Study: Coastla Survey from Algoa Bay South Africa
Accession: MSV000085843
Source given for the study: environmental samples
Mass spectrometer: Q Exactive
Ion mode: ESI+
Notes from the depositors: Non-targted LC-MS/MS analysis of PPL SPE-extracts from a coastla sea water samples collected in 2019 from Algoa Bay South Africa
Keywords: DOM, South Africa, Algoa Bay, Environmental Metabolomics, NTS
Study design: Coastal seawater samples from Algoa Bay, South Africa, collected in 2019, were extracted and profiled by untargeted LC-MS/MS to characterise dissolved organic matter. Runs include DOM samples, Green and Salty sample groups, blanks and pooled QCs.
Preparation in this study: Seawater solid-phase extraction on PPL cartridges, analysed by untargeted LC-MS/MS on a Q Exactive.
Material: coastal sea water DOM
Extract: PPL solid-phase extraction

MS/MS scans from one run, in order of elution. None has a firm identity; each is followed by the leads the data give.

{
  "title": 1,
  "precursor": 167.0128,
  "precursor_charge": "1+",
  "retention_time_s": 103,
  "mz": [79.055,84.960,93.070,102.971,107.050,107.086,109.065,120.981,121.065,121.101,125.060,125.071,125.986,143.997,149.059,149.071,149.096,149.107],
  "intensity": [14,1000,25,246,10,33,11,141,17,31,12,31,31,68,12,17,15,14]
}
Likely inorganic or metal-containing ion.

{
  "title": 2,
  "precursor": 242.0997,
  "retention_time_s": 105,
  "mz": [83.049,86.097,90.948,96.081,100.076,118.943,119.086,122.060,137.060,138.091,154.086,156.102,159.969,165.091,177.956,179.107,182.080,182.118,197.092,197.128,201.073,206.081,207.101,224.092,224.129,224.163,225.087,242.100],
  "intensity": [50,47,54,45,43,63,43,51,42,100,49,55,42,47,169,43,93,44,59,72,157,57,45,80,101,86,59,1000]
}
Ion formula probably C9H17NNaO5+. This scan alone may not settle the call.
Peak formulas, by exact mass: 83.049: C5H7O+ | 86.097: C5H12N+ | 96.081: C6H10N+ | 100.076: C5H10NO+ | 119.086: C9H11+ | 122.060: C7H8NO+ | 137.060: C8H9O2+ | 138.091: C8H12NO+ | 154.086: C8H12NO2+ | 156.102: C8H14NO2+ | 201.073: C7H14NaO5+ | 242.100: C9H17NNaO5+ precursor

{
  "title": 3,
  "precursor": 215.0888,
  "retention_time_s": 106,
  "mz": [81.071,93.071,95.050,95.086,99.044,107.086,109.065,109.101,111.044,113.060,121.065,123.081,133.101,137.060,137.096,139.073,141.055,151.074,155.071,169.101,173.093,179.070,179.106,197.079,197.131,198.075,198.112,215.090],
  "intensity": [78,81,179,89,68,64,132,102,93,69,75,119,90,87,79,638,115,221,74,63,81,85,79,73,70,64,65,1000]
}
Ion C8H16NaO5+, likely [M+Na]+ of C8H16O5; structure open. This scan alone may not settle the call.
Peak formulas, by exact mass: 81.071: C6H9+ | 93.071: C7H9+ | 95.050: C6H7O+ | 95.086: C7H11+ | 99.044: C5H7O2+ | 107.086: C8H11+ | 109.065: C7H9O+ | 111.044: C6H7O2+ | 113.060: C6H9O2+ | 121.065: C8H9O+ | 137.060: C8H9O2+ | 139.073: C6H12NaO2+ | 141.055: C7H9O3+ | 151.074: C7H12NaO2+ | 155.071: C8H11O3+ | 197.079: C8H14NaO4+ | 215.090: C8H16NaO5+ precursor
